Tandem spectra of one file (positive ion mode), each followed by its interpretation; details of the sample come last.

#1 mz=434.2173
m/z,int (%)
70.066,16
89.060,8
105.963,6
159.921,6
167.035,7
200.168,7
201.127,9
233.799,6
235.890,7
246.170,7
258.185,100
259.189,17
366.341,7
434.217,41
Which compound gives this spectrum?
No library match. Tentative formulas, best first: C23H32NO7+ (30% of fragment height). Losses from the precursor: C6H8O6 to 258.185. Small ions: 89.060 C4H9O2+. RT 118 s.

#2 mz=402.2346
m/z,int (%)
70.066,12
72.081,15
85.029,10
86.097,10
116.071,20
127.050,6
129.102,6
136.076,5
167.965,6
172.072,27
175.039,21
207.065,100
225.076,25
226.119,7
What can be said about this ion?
Ion formula probably C17H32N5O6+. (p = 0.66). RT 132 s.
Fragment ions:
- 70.066: C4H8N+
- 72.081: C4H10N+
- 85.029: C4H5O2+
- 86.097: C5H12N+
- 116.071: C5H10NO2+
- 127.050: C5H7N2O2+
- 129.102: C6H13N2O+
- 136.076: C8H10NO+
- 172.072: C6H10N3O3+
- 175.039: C10H7O3+
- 207.065: C11H11O4+
- 225.076: C11H13O5+
- 226.119: C10H16N3O3+

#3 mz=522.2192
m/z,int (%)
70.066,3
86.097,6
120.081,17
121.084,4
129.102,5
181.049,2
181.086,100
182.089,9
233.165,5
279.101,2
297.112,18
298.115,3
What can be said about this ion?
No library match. Formula: undetermined. Small ions: 120.081 C8H10N+, 86.097 C5H12N+. Possible markers: 120.081 (phenylalanine immonium). RT 170 s.

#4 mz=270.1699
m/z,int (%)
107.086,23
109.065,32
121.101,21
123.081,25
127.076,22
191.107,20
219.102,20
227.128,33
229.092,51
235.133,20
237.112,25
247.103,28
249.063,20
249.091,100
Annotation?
Ion formula probably C14H24NO4+. (p = 0.58). RT 182 s.
Fragment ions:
- 107.086: C8H11+
- 109.065: C7H9O+
- 121.101: C9H13+
- 123.081: C8H11O+
- 127.076: C7H11O2+
- 191.107: C12H15O2+
- 227.128: C12H19O4+
- 235.133: C14H19O3+

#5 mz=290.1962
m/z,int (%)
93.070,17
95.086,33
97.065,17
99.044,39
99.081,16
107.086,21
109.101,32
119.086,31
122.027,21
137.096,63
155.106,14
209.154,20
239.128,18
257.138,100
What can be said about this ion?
Ion C14H28NO5+, likely [M+NH4]+ of C14H24O5; structure open. (p = 0.75). RT 187 s.
Fragment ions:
- 93.070: C7H9+
- 95.086: C7H11+
- 97.065: C6H9O+
- 99.044: C5H7O2+
- 99.081: C6H11O+
- 107.086: C8H11+
- 109.101: C8H13+
- 119.086: C9H11+
- 137.096: C9H13O+
- 155.106: C9H15O2+
- 209.154: C13H21O2+

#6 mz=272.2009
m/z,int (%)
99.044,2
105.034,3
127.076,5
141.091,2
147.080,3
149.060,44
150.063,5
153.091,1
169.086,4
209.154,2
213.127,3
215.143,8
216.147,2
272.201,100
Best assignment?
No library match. Formula: undetermined. Small ions: 147.080 C10H11O+. RT 199 s.

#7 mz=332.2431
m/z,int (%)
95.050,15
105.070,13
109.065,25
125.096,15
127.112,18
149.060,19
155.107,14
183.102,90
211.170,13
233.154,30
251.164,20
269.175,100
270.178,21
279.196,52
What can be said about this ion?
Ion C17H34NO5+, likely [M+NH4]+ of C17H30O5; structure open. (p = 0.86). RT 201 s.
Fragment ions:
- 95.050: C6H7O+
- 105.070: C8H9+
- 109.065: C7H9O+
- 125.096: C8H13O+
- 127.112: C8H15O+
- 149.060: C9H9O2+
- 155.107: C9H15O2+
- 211.170: C13H23O2+
- 233.154: C15H21O2+
- 251.164: C15H23O3+
- 269.175: C15H25O4+
- 279.196: C17H27O3+

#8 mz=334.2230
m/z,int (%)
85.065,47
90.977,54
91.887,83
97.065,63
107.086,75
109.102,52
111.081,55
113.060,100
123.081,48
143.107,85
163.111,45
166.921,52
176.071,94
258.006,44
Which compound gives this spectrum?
Ion formula C16H32NO6+; adduct and structure open. This scan alone may not settle the call. (p = 0.92). RT 211 s.
Fragment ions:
- 85.065: C5H9O+
- 97.065: C6H9O+
- 107.086: C8H11+
- 109.102: C8H13+
- 111.081: C7H11O+
- 113.060: C6H9O2+
- 123.081: C8H11O+
- 143.107: C8H15O2+
- 176.071: C10H10NO2+

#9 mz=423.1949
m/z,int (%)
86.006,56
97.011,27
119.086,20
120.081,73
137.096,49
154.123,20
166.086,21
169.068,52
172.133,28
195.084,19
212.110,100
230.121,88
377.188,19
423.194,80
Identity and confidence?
Ion C21H31N2O5S+, likely [M+H]+ of C21H30N2O5S; structure open. (p = 0.80). RT 237 s.
Possible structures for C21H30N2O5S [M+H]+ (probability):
- O=C(O)CCCCCCCC1NC(C(=O)NC(Cc2ccccc2)C(=O)O)CS1 (in silico) (0.12)
- other (0.88)
Fragment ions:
- 86.006: C3H4NS+
- 97.011: C5H5S+
- 119.086: C9H11+
- 120.081: C8H10N+
- 137.096: C9H13O+
- 154.123: C9H16NO+
- 166.086: C9H12NO2+
- 169.068: C9H13OS+
- 172.133: C9H18NO2+
- 195.084: C11H15OS+
- 212.110: C11H18NOS+
- 230.121: C11H20NO2S+
- 423.194: C21H31N2O5S+ precursor

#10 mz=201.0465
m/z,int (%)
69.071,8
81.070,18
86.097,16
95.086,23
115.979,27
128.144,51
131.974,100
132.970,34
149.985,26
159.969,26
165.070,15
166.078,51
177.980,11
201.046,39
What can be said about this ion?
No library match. Formula: undetermined. Losses from the precursor: HCl to 165.070. RT 245 s.

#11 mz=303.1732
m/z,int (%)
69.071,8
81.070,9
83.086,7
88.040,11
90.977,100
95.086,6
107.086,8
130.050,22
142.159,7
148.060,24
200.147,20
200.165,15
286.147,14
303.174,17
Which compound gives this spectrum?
Ion formula C14H27N2O3S+; adduct and structure open. This scan alone may not settle the call. Some main peaks are unassigned, so the spectrum may be mixed. RT 256 s.

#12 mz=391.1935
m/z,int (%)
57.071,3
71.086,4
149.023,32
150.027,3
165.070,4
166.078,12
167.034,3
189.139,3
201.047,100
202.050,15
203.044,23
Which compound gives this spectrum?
[M+H]+ of C25H27ClN2, probably Meclizine, Cc1cccc(CN2CCN(C(c3ccccc3)c3ccc(Cl)cc3)CC2)c1. Likely class: Benzene and substituted derivatives. (p = 0.89). RT 272 s.
Possible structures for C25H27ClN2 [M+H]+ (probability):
- Meclizine, Cc1cccc(CN2CCN(C(c3ccccc3)c3ccc(Cl)cc3)CC2)c1 (0.89)
- Cc1ccccc1CN1CCN(C(c2ccccc2)c2ccc(Cl)cc2)CC1 (0.03)
- other (0.08)
Fragment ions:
- 71.086: C5H11+
- 166.078: C13H10+•
- 201.047: C13H10Cl+

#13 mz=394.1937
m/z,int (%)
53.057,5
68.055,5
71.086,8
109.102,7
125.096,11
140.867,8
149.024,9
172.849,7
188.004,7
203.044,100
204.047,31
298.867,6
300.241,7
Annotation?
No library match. Formula: undetermined. Small ions: 125.096 C8H13O+, 109.102 C8H13+. RT 273 s.

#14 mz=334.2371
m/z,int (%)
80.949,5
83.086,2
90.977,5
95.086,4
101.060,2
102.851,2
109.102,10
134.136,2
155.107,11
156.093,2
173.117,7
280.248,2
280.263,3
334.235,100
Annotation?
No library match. Tentative formulas, best first: C20H32NO3+ (41% of fragment height). Small ions: 173.117 C9H17O3+, 155.107 C9H15O2+, 109.102 C8H13+, 101.060 C5H9O2+, 95.086 C7H11+, 83.086 C6H11+. RT 274 s.

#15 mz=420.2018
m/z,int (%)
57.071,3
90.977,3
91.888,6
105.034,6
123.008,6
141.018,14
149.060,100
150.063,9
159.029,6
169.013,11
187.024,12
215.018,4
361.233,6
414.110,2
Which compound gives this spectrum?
[M+NH4]+ of C22H26O7, probably 2-[2-[2-(2-benzoyloxyethoxy)ethoxy]ethoxy]ethyl benzoate, O=C(OCCOCCOCCOCCOC(=O)c1ccccc1)c1ccccc1. Likely class: Benzene and substituted derivatives. (p = 0.73). RT 301 s.
Possible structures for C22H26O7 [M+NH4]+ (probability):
- 2-[2-[2-(2-benzoyloxyethoxy)ethoxy]ethoxy]ethyl benzoate, O=C(OCCOCCOCCOCCOC(=O)c1ccccc1)c1ccccc1 (0.73)
- other (0.27)
Fragment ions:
- 105.034: C7H5O+ benzoyl
- 141.018: C6H5O4+
- 149.060: C9H9O2+
- 159.029: C6H7O5+
- 169.013: C7H5O5+
- 187.024: C7H7O6+
- 215.018: C8H7O7+

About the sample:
Source: Homo sapiens
Acquired on: Q Exactive
Study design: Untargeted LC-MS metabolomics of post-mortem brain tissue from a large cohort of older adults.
Material: brain tissue
Study: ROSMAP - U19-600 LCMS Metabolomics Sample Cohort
